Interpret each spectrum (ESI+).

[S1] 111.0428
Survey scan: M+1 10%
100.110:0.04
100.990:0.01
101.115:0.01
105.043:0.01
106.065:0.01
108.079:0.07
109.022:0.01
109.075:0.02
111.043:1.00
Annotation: Tentative composition C6H7O2+. May be an in-source fragment. Eluted at 2.1 min. Collision energy 6.

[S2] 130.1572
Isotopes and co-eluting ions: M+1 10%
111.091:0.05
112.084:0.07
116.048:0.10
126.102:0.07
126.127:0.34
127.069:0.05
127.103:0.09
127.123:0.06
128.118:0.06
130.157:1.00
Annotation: No confident match or formula. Eluted at 2.1 min. Collision energy 8.

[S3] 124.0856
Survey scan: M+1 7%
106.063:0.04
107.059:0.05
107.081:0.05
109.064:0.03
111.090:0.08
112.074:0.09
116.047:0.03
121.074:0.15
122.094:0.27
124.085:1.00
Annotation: Tentative composition C6H10N3+. The call may need more than this one scan. Eluted at 2.1 min. Collision energy 7.

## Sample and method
Organism or sample type: Homo sapiens
Acquired on: Agilent 6550 QTOF
Method: HILIC positive mode
Material: follicular fluid
Sample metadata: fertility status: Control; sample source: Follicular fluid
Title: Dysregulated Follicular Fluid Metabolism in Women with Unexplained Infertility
